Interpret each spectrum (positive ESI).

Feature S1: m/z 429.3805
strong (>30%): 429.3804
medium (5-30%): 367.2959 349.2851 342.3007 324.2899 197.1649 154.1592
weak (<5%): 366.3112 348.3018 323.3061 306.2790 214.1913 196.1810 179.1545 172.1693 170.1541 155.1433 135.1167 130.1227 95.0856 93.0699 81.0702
Low-mass fragments fit 170.1541 C10H20NO+, 155.1433 C10H19O+, 154.1592 C10H20N+, 135.1167 C10H15+, 130.1227 C7H16NO+, 95.0856 C7H11+, 93.0699 C7H9+, 81.0702 C6H9+. Tentative formulas, best first: C23H49N4O3+, score 0.13. Retention 6.7 min.

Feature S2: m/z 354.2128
strong (>30%): 158.0279 151.9836 [C2H2NO7+] 145.0860 [C7H13O3+] 127.0754 [C7H11O2+] 117.0547 [C5H9O3+]
medium (5-30%): 337.1626 319.1543 185.9713 156.0326 140.0176 137.0962 [C9H13O+] 135.0805 [C9H11O+] 119.0856 [C9H11+] 115.0754 [C6H11O2+] 109.1011 [C8H13+] 107.0856 [C8H11+] 105.9781 95.0856 [C7H11+] 93.0699 [C7H9+] 87.0442 [C4H7O2+] 81.0700 [C6H9+]
weak (<5%): 149.0961 [C10H13O+]
Ion formula C15H32NO8+; adduct and structure open. A better scan would help confirm this. Retention 6.8 min.

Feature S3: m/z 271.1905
strong (>30%): 254.1540 221.1539 [C14H21O2+ (loss of CH6O2)] 193.1589 [C13H21O+ (loss of C2H6O3)] 179.0706 88.0395
medium (5-30%): 239.1642 [C14H23O3+ (loss of CH4O)] 193.0863 177.1276 [C12H17O+ (loss of C3H10O3)] 167.0025 165.9991 165.0918 151.0755 133.1012 [C10H13+] 123.0805 [C8H11O+] 119.0857 [C9H11+] 105.0699 [C8H9+] 99.0806 [C6H11O+] 97.0649 [C6H9O+] 95.0857 [C7H11+] 93.0699 [C7H9+] 89.0427 81.0702 [C6H9+]
C15H27O4+; most likely C15H26O4 as [M+H]+. No structure assigned. A better scan would help confirm this. Retention 7.0 min.

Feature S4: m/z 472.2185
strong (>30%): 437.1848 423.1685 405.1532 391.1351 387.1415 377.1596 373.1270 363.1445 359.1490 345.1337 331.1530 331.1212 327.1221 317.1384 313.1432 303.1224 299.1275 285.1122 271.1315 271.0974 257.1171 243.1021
C22H34NO10+; most likely C22H30O10 as [M+NH4]+. No structure assigned. Retention 7.0 min.

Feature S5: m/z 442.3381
strong (>30%): 183.1019 [C10H15O3+] 175.1332 [C9H19O3+] 117.0911 [C6H13O2+] 99.0442 [C5H7O2+]
medium (5-30%): 425.3075 425.2259 407.1658 393.1536 375.1442 365.1602 347.1492 333.1333 329.1387 315.1228 301.1434 287.1281 269.1178 259.1334 233.1751 [C12H25O4+] 123.0805 [C8H11O+] 117.0548 [C5H9O3+] 115.0755 [C6H11O2+]
[M+NH4]+ of C21H44O8; a weak lead is PPG (7), CC(O)COC(C)COC(C)COC(C)COC(C)COC(C)COC(C)CO or something close to it. Retention 7.1 min.
Ranked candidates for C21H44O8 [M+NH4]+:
  PPG (7), CC(O)COC(C)COC(C)COC(C)COC(C)COC(C)COC(C)CO (0.07)
  OCCCOCCCOCCCOCCCOCCCOCCCOCCCO (0.03)
  something else (0.90)

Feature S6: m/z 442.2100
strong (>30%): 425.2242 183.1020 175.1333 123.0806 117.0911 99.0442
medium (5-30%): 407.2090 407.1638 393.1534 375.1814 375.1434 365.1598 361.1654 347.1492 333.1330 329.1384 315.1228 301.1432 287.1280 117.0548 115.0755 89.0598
Low-mass fragments fit 123.0806 C8H11O+, 117.0911 C6H13O2+, 117.0548 C5H9O3+, 115.0755 C6H11O2+, 99.0442 C5H7O2+, 89.0598 C4H9O2+. Possible markers: 89.0598 (polyethylene glycol unit). Retention 7.1 min.

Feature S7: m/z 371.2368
strong (>30%): 371.2368 [C19H35N2O3S+ precursor]
medium (5-30%): 202.0533 [C8H12NO3S+] 184.0428 [C8H10NO2S+] 159.0476 [C7H11O2S+] 142.0323 [C6H8NOS+] 133.0795 [C5H13N2S+] 130.0322 [C5H8NOS+] 125.0598 [C7H9O2+] 116.0529 [C5H10NS+] 99.0917 [C5H11N2+] 97.0649 [C6H9O+]
weak (<5%): 297.1321 293.1373 289.1584 [C13H25N2O3S+ (loss of C6H10)] 261.1122 233.1165 216.0692 [C9H14NO3S+] 181.1701 [C11H21N2+] 157.0864 [C8H13O3+] 156.0479 [C7H10NOS+] 101.0598 [C5H9O2+] 83.0857 [C6H11+]
C19H35N2O3S+; most likely C19H34N2O3S as [M+H]+. No structure assigned. A better scan would help confirm this. Retention 7.2 min.

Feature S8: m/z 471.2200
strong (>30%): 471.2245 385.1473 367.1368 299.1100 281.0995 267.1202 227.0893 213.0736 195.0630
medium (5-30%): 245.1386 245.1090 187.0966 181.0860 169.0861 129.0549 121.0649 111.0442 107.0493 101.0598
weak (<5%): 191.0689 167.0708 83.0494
Low-mass fragments fit 129.0549 C6H9O3+, 121.0649 C8H9O+, 111.0442 C6H7O2+, 107.0493 C7H7O+, 101.0598 C5H9O2+, 83.0494 C5H7O+. Tentative formulas, best first: C21H36NaO10+, score 0.11. Retention 7.2 min.

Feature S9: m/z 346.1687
strong (>30%): 297.1330 279.1231 272.2583 269.1385 [C14H21O5+ (loss of C2H7NS)] 262.1551 254.2483 219.1020 [C13H15O3+] 161.1328 [C12H17+] 126.0221 [C2H8NO3S+] 119.0857 [C9H11+] 99.0442 [C5H7O2+]
medium (5-30%): 251.1277 [C14H19O4+ (loss of C2H9NOS)] 237.1119 [C13H17O4+] 188.1181 133.1013 [C10H13+] 121.1015 [C9H13+] 107.0856 [C8H11+] 105.0702 [C8H9+] 95.0857 [C7H11+] 93.0701 [C7H9+] 91.0543 [C7H7+] 81.0701 [C6H9+]
Tentative composition C16H28NO5S+. Retention 7.2 min.

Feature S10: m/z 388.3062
strong (>30%): 388.3069 [C21H42NO5+ precursor] 113.0598 [C6H9O2+] 99.0442 [C5H7O2+]
medium (5-30%): 85.0286 [C4H5O2+]
weak (<5%): 353.1609 339.1437 329.2324 321.1343 307.1182 293.1386 289.1080 279.1237 275.1286 261.1130 233.1175 177.0911 156.0326 126.0221 95.0857 81.0700 81.0338
Tentative composition C21H42NO5+. Retention 7.3 min.

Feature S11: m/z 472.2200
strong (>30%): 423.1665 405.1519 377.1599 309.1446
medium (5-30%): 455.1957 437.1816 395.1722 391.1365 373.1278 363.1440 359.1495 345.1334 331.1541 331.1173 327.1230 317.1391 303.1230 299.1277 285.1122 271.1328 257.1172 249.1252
Tentative composition C22H34NO10+. A better scan would help confirm this. Retention 7.3 min.

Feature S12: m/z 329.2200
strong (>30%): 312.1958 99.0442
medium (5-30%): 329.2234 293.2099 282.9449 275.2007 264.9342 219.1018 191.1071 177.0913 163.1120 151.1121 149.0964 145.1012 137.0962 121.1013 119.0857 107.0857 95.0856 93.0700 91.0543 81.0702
Low-mass fragments fit 163.1120 C11H15O+, 151.1121 C10H15O+, 149.0964 C10H13O+, 145.1012 C11H13+, 137.0962 C9H13O+, 121.1013 C9H13+, 119.0857 C9H11+, 107.0857 C8H11+, 99.0442 C5H7O2+, 95.0856 C7H11+, 93.0700 C7H9+, 91.0543 C7H7+, 81.0702 C6H9+. Retention 7.4 min.

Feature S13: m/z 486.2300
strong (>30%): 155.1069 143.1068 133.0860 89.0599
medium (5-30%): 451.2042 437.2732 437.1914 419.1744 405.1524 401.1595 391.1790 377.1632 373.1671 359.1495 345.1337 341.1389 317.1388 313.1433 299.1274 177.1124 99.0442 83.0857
Low-mass fragments fit 155.1069 C9H15O2+, 143.1068 C8H15O2+, 133.0860 C6H13O3+, 99.0442 C5H7O2+, 89.0599 C4H9O2+, 83.0857 C6H11+. Possible markers: 133.0860 (polyethylene glycol unit), 89.0599 (polyethylene glycol unit). Retention 7.4 min.

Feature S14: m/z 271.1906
strong (>30%): 257.0558 229.0610 221.1538 [C14H21O2+ (loss of CH6O2)] 193.1588 [C13H21O+ (loss of C2H6O3)] 155.1068 [C9H15O2+] 113.0962 [C7H13O+] 111.0441 [C6H7O2+] 85.1013 [C6H13+]
medium (5-30%): 239.1643 [C14H23O3+ (loss of CH4O)] 177.1275 [C12H17O+ (loss of C3H10O3)] 175.1483 [C13H19+ (loss of C2H8O4)] 143.0704 [C7H11O3+] 137.0598 [C8H9O2+] 129.0547 [C6H9O3+] 127.0754 [C7H11O2+] 119.0857 [C9H11+] 115.0754 [C6H11O2+] 99.0805 [C6H11O+] 97.0649 [C6H9O+] 95.0856 [C7H11+] 83.0493 [C5H7O+] 81.0701 [C6H9+]
C15H27O4+; most likely C15H26O4 as [M+H]+. No structure assigned. Retention 7.6 min.

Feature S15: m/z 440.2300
strong (>30%): 423.2105 423.1624 405.1943 391.1798 391.1301 373.1651 [C21H25O6+ (loss of CH9NO2)] 363.1421 359.1859 [C21H27O5+ (loss of CH7NO3)] 345.1702 [C20H25O5+ (loss of C2H9NO3)] 331.1536 [C19H23O5+] 327.1588 [C20H23O4+] 317.1754 [C19H25O4+] 317.1380 313.1432 [C19H21O4+] 299.1642 [C19H23O3+] 299.1273 285.1485 285.1121 267.1379 253.1232 243.1380 [C16H19O2+] 107.0858 [C8H11+]
C22H34NO8+; most likely C22H30O8 as [M+NH4]+. No structure assigned. Retention 7.7 min.

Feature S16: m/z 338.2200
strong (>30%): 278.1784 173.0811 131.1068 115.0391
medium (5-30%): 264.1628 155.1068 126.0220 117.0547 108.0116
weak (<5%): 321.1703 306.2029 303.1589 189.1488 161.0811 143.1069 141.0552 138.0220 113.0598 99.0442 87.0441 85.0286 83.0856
Low-mass fragments fit 131.1068 C7H15O2+, 117.0547 C5H9O3+, 115.0391 C5H7O3+. Retention 7.8 min.

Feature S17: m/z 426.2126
strong (>30%): 409.1853 [C21H29O8+ (loss of NH3)] 391.1739 377.1971 377.1591 [C20H25O7+ (loss of CH7NO)] 359.1870 359.1485 [C20H23O6+ (loss of CH9NO2)] 349.1651 [C19H25O6+ (loss of C2H7NO2)] 341.1748 335.1492 [C18H23O6+ (loss of C3H9NO2)] 331.1537 [C19H23O5+ (loss of C2H9NO3)] 317.1384 [C18H21O5+] 313.1432 [C19H21O4+] 303.1590 [C18H23O4+] 299.1642 [C19H23O3+] 299.1276 [C18H19O4+] 285.1487 [C18H21O3+] 271.1331 167.0705 [C9H11O3+] 153.0548 [C8H9O3+] 107.0856 [C8H11+] 95.0856 [C7H11+] 93.0699 [C7H9+]
C21H32NO8+; most likely C21H28O8 as [M+NH4]+. No structure assigned. Retention 7.8 min.

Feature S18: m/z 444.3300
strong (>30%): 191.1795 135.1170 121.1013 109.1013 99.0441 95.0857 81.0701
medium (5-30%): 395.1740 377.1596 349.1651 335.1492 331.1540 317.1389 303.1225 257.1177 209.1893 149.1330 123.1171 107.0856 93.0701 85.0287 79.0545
Low-mass fragments fit 149.1330 C11H17+, 135.1170 C10H15+, 123.1171 C9H15+, 121.1013 C9H13+, 109.1013 C8H13+, 107.0856 C8H11+, 99.0441 C5H7O2+, 95.0857 C7H11+, 93.0701 C7H9+, 85.0287 C4H5O2+, 81.0701 C6H9+, 79.0545 C6H7+. Retention 7.8 min.

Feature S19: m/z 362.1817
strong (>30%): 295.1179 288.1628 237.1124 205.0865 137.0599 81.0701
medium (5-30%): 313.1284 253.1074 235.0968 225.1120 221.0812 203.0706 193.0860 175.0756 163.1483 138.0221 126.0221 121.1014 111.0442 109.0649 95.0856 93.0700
Likely calcium adduct ion: CaC16H34O4S+. Retention 7.9 min.

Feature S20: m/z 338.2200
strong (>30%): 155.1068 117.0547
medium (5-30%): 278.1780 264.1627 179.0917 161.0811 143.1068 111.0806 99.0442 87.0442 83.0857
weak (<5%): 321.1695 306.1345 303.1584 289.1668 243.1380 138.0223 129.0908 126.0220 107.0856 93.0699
Low-mass fragments fit 143.1068 C8H15O2+, 117.0547 C5H9O3+, 111.0806 C7H11O+, 99.0442 C5H7O2+, 87.0442 C4H7O2+, 83.0857 C6H11+. Retention 8.0 min.

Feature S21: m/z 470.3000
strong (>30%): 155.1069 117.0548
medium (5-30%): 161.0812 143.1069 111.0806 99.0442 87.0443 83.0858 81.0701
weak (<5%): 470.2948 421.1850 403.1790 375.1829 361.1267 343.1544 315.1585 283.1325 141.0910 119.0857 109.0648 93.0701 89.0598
Low-mass fragments fit 161.0812 C7H13O4+, 155.1069 C9H15O2+, 143.1069 C8H15O2+, 117.0548 C5H9O3+, 111.0806 C7H11O+, 99.0442 C5H7O2+, 87.0443 C4H7O2+, 83.0858 C6H11+, 81.0701 C6H9+. Retention 8.1 min.

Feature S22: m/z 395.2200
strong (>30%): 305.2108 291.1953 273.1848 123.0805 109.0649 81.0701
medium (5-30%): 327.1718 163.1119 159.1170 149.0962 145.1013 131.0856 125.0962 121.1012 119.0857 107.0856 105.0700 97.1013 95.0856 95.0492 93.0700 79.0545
Low-mass fragments fit 163.1119 C11H15O+, 159.1170 C12H15+, 149.0962 C10H13O+, 145.1013 C11H13+, 131.0856 C10H11+, 125.0962 C8H13O+, 123.0805 C8H11O+, 121.1012 C9H13+, 119.0857 C9H11+, 109.0649 C7H9O+, 107.0856 C8H11+, 105.0700 C8H9+, 97.1013 C7H13+, 95.0856 C7H11+, 95.0492 C6H7O+, 93.0700 C7H9+, 81.0701 C6H9+, 79.0545 C6H7+. Tentative formulas, best first: C23H32NaO4+, score 0.10. Retention 8.1 min.

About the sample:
Source given for the study: environmental samples
Mass spectrometer: Q Exactive
Sample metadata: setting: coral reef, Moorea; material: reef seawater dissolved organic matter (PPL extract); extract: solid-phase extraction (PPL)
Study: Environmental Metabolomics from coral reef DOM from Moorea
